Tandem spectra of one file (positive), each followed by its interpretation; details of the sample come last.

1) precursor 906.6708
117.091|999 "C6H13O2+"; 175.133|429 "C9H19O3+"; 233.175|158 "C12H25O4+"; 115.075|146 "C6H11O2+"; 99.080|70 "C6H11O+"; 158.117|47 "C8H16NO2+"; 101.096|47 "C6H13O+"; 291.217|45 "C15H31O5+"; 87.044|42 "C4H7O2+"; 100.076|31; 118.094|30
Interpretation: Likely CC(O)COC(C)COC(C)COC(C)COC(C)COC(C)COC(C)COC(C)COC(C)COC(C)COC(C)COC(C)COC(C)COC(C)COC(C)CO (C45H92O16, [M+NH4]+). Likely class: Organooxygen compounds. Retention 420 s.
Structure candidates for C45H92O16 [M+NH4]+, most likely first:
  CC(O)COC(C)COC(C)COC(C)COC(C)COC(C)COC(C)COC(C)COC(C)COC(C)COC(C)COC(C)COC(C)COC(C)COC(C)CO 0.77
  not listed 0.23

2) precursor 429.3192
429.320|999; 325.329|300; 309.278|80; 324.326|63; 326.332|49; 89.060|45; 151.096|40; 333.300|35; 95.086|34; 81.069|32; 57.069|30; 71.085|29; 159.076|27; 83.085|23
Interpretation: Best ion formula, uncertain: C22H46NaO6+. Retention 420 s.

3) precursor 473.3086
473.306|999 "precursor"; 427.303|240 "C22H44NaO6+"; 369.261|97 "C19H38NaO5+"; 89.060|35 "C4H9O2+"; 428.306|34; 187.096|33 "C9H15O4+"; 115.964|32; 101.060|31 "C5H9O2+"; 81.070|30 "C6H9+"; 95.086|30 "C7H11+"; 57.070|30 "C4H9+"; 71.086|29 "C5H11+"; 67.054|27 "C5H7+"; 59.049|27 "C3H7O+"
Interpretation: Best ion formula, uncertain: C23H46NaO8+. Another ion of the same compound would help confirm this. Retention 421 s.

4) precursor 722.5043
89.060|999 "C4H9O2+"; 133.086|641 "C6H13O3+"; 71.086|354 "C5H11+"; 291.231|261 "C19H31O2+"; 87.044|255 "C4H7O2+"; 177.112|221 "C8H17O4+"; 85.101|211 "C6H13+"; 247.205|203 "C17H27O+"; 57.070|149 "C4H9+"; 121.065|119 "C8H9O+"; 131.070|94 "C6H11O3+"; 147.080|84 "C10H11O+"; 165.091|79 "C10H13O2+"; 705.482|65
Interpretation: [M+NH4]+ of C37H68O12; a weak lead is CCCCCCCCCc1ccc(OCCOCCOCCOCCOCCOCCOCCOCCOCCOCCOCCO)cc1 or something close to it. Retention 421 s.
Structure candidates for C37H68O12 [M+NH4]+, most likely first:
  CCCCCCCCCc1ccc(OCCOCCOCCOCCOCCOCCOCCOCCOCCOCCOCCO)cc1 0.37
  CCCCCCC(C)(C)c1ccc(OCCOCCOCCOCCOCCOCCOCCOCCOCCOCCOCCO)cc1 0.11
  CCC(C)CCC(CC)c1ccc(OCCOCCOCCOCCOCCOCCOCCOCCOCCOCCOCCO)cc1 0.06
  not listed 0.46

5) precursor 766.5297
89.060|999 "C4H9O2+"; 133.086|676 "C6H13O3+"; 71.086|339 "C5H11+"; 87.044|280 "C4H7O2+"; 291.232|254 "C19H31O2+"; 177.112|210 "C8H17O4+"; 247.205|210 "C17H27O+"; 85.101|202 "C6H13+"; 57.070|144 "C4H9+"; 121.065|107 "C8H9O+"; 131.070|104 "C6H11O3+"; 147.080|80 "C10H11O+"; 165.091|67 "C10H13O2+"; 175.097|64 "C8H15O4+"
Interpretation: [M+NH4]+ of C39H72O13; a weak lead is CCCCCCCCCc1ccc(OCCOCCOCCOCCOCCOCCOCCOCCOCCOCCOCCOCCO)cc1 or something close to it. Retention 422 s.
Structure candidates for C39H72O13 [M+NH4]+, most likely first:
  CCCCCCCCCc1ccc(OCCOCCOCCOCCOCCOCCOCCOCCOCCOCCOCCOCCO)cc1 0.33
  CCCCCCC(C)(C)c1ccc(OCCOCCOCCOCCOCCOCCOCCOCCOCCOCCOCCOCCO)cc1 0.04
  not listed 0.63

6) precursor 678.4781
89.060|999 "C4H9O2+"; 133.086|701 "C6H13O3+"; 71.086|371 "C5H11+"; 291.232|277 "C19H31O2+"; 177.112|235 "C8H17O4+"; 85.101|217 "C6H13+"; 247.205|214 "C17H27O+"; 87.044|212 "C4H7O2+"; 57.070|162 "C4H9+"; 121.065|131 "C8H9O+"; 661.451|114 "C35H65O11+"; 678.484|105 "precursor"; 131.070|98 "C6H11O3+"; 165.091|96 "C10H13O2+"
Interpretation: [M+NH4]+ of C35H64O11; a weak lead is CCCCCCCCCc1ccc(OCCOCCOCCOCCOCCOCCOCCOCCOCCOCCO)cc1 or something close to it. Retention 423 s.
Structure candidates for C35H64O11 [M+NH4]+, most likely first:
  CCCCCCCCCc1ccc(OCCOCCOCCOCCOCCOCCOCCOCCOCCOCCO)cc1 0.18
  CCCCCCC(C)(C)c1ccc(OCCOCCOCCOCCOCCOCCOCCOCCOCCOCCO)cc1 0.14
  CC(C)CC(C)CC(C)c1ccc(OCCOCCOCCOCCOCCOCCOCCOCCOCCOCCO)cc1 0.06
  not listed 0.62

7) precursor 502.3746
89.060|999; 133.086|681; 359.206|501 "C18H31O7+"; 71.086|458 "C5H11+"; 121.065|404 "C8H9O+"; 485.347|378 "C27H49O7+"; 165.091|357 "C10H13O2+"; 291.232|327; 85.101|278 "C6H13+"; 57.070|214 "C4H9+"; 247.205|209 "C17H27O+"; 177.112|207; 209.117|141 "C12H17O3+"; 147.080|94 "C10H11O+"
Interpretation: [M+NH4]+ of C27H48O7; a weak lead is CCCCCCCCCc1ccc(OCCOCCOCCOCCOCCOCCO)cc1 or something close to it. Likely class: Benzene and substituted derivatives. Retention 425 s.
Structure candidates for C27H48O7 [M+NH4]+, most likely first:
  CCCCCCC(C)(C)c1ccc(OCCOCCOCCOCCOCCOCCO)cc1 0.21
  CCCCCCCCCc1ccc(OCCOCCOCCOCCOCCOCCO)cc1 0.14
  not listed 0.65

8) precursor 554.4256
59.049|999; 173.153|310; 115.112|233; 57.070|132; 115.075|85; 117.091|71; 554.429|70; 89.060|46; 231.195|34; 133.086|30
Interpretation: Formula candidates: C28H60NO9+, score 0.72. Top candidate: [M+NH4]+ of C28H56O9. If C28H60NO9+: fragments: 173.153 C10H21O2+, 117.091 C6H13O2+, 115.112 C7H15O+, 115.075 C6H11O2+, 89.060 C4H9O2+, 59.049 C3H7O+, 57.070 C4H9+. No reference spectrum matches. Retention 427 s.

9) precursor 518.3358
89.060|999 "C4H9O2+"; 421.352|906 "C23H49O6+"; 133.086|571 "C6H13O3+"; 71.086|317 "C5H11+"; 57.070|278 "C4H9+"; 239.149|250 "C10H23O6+"; 85.101|230 "C6H13+"; 231.122|178 "C11H19O5+"; 83.085|153 "C6H11+"; 177.112|131 "C8H17O4+"; 97.101|129 "C7H13+"; 422.356|127; 95.085|119 "C7H11+"; 189.112|111 "C9H17O4+"
Interpretation: [M+NH4]+ of C23H48O9S; a weak lead is CCCCCCCCCCCCCOCCOCCOCCOCCOCCOS(=O)(=O)O or something close to it. Likely class: Organic sulfuric acids and derivatives. Retention 429 s.
Structure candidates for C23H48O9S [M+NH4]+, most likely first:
  CCCCCCCCCCCCCOCCOCCOCCOCCOCCOS(=O)(=O)O 0.60
  not listed 0.40

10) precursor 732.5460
89.060|999 "C4H9O2+"; 85.101|934 "C6H13+"; 71.086|910 "C5H11+"; 57.070|785 "C4H9+"; 133.086|752 "C6H13O3+"; 59.049|290 "C3H7O+"; 177.112|264 "C8H17O4+"; 87.044|262 "C4H7O2+"; 199.206|140 "C13H27O+"; 459.279|110 "C20H43O11+"; 99.117|93 "C7H15+"; 101.060|89 "C5H9O2+"; 117.091|86 "C6H13O2+"; 257.247|82 "C16H33O2+"
Interpretation: [M+NH4]+ of C36H74O13; a weak lead is CCCCCCCCCCCCOCCOCCOCCOCCOCCOCCOCCOCCOCCOCCOCCOCCO or something close to it. Likely class: Organooxygen compounds. Retention 429 s.
Structure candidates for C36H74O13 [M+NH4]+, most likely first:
  CCCCCCCCCCCCOCCOCCOCCOCCOCCOCCOCCOCCOCCOCCOCCOCCO 0.53
  not listed 0.47

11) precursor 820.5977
89.060|999 "C4H9O2+"; 133.086|540 "C6H13O3+"; 71.086|285 "C5H11+"; 57.070|256 "C4H9+"; 85.101|219 "C6H13+"; 177.112|197 "C8H17O4+"; 87.044|176 "C4H7O2+"; 117.091|113 "C6H13O2+"; 73.065|94 "C4H9O+"; 130.086|73; 257.247|63 "C16H33O2+"; 59.049|46 "C3H7O+"; 820.610|45; 301.273|40 "C18H37O3+"
Interpretation: C40H86NO15+; most likely C40H82O15 as [M+NH4]+. No structure assigned. Retention 430 s.
Structure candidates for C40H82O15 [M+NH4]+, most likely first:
  CCCCCCCCCCCCOCCOCCOCCOCCOCCOCCOCCOCCOCCOCCOCCOCCOCCOCCO 0.42
  not listed 0.58

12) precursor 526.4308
89.060|999; 133.086|668; 71.086|498 "C5H11+"; 57.070|441 "C4H9+"; 87.044|393 "C4H7O2+"; 85.101|310 "C6H13+"; 509.405|270 "C27H57O8+"; 177.112|227; 327.201|168 "C14H31O8+"; 97.101|72 "C7H13+"; 83.085|66 "C6H11+"; 59.049|58 "C3H7O+"; 69.070|58 "C5H9+"; 130.086|58
Interpretation: [M+NH4]+ of C27H56O8; a weak lead is CCCCCCCCCCCCCOCCOCCOCCOCCOCCOCCOCCO or something close to it. Likely class: Organooxygen compounds. Retention 430 s.
Structure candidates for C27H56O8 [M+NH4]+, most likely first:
  CCCCCCCCCCCCCOCCOCCOCCOCCOCCOCCOCCO 0.66
  CC(C)CCCCCCCCCCOCCOCCOCCOCCOCCOCCOCCO 0.04
  not listed 0.30

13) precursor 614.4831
59.049|999 "C3H7O+"; 89.060|840 "C4H9O2+"; 133.086|611 "C6H13O3+"; 57.070|457 "C4H9+"; 71.086|371 "C5H11+"; 85.101|285 "C6H13+"; 173.153|262 "C10H21O2+"; 177.112|208 "C8H17O4+"; 115.112|193 "C7H15O+"; 117.091|166 "C6H13O2+"; 597.457|134 "C31H65O10+"; 87.044|90 "C4H7O2+"; 614.486|72 "precursor"; 415.253|67 "C18H39O10+"
Interpretation: [M+NH4]+ of C31H64O10; a weak lead is CCCCCCCCCCCCCOCCOCCOCCOCCOCCOCCOCCOCCOCCO or something close to it. Likely class: Organooxygen compounds. Retention 431 s.
Structure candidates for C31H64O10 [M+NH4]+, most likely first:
  CCCCCCCCCCCCCOCCOCCOCCOCCOCCOCCOCCOCCOCCO 0.09
  CCCCCCCCCCOCC(C)OCC(C)OCC(C)OCCOCCOCCOCCOCCOCCO 0.07
  CCCCCCCOCC(C)OCC(C)OCC(C)OCC(C)OCC(C)OCC(C)OCCOCCOCCO (in silico) 0.05
  not listed 0.79

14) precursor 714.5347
57.034|999 "C3H5O+"; 157.122|609 "C9H17O2+"; 59.049|295 "C3H7O+"; 99.080|275 "C6H11O+"; 89.060|207 "C4H9O2+"; 115.075|184 "C6H11O2+"; 117.091|117 "C6H13O2+"; 133.086|113 "C6H13O3+"; 215.164|81 "C12H23O3+"; 101.096|77 "C6H13O+"; 81.070|70 "C6H9+"; 71.086|67 "C5H11+"; 57.070|60 "C4H9+"; 87.044|57 "C4H7O2+"
Interpretation: Best ion formula, uncertain: C36H76NO12+. Retention 431 s.
Structure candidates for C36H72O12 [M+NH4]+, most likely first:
  C=CCOCC(C)OCC(C)OCC(C)OCC(C)OCC(C)OCC(C)OCC(C)OCC(C)OCC(C)OCC(C)OCC(C)O (in silico) 0.14
  not listed 0.86

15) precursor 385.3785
324.326|999 "C21H42NO+"; 385.377|170 "precursor"; 325.329|137
Interpretation: [M+H]+ of C23H48N2O2; a weak lead is N,N-dimethyl-3-(octadecanoylamino)propan-1-amine oxide, CCCCCCCCCCCCCCCCCC(=O)NCCC[N+](C)(C)[O-] or something close to it. Retention 432 s.
Structure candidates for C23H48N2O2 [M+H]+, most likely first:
  N,N-dimethyl-3-(octadecanoylamino)propan-1-amine oxide, CCCCCCCCCCCCCCCCCC(=O)NCCC[N+](C)(C)[O-] 0.59
  CC(C)CCCCCCCCCCCCCCC(=O)NCCC[N+](C)(C)[O-] 0.05
  not listed 0.36

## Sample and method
Source given for the study: built environment
Acquired on: Q Exactive
Study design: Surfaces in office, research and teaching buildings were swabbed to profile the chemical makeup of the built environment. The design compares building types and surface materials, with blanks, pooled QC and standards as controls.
Surface location: stair_handrail
Material: metal surface swab
Setting: office building
Extract: 50% ethanol
Method: C18 positive ESI Q Exactive Plus
Data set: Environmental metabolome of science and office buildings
Keywords: built environment
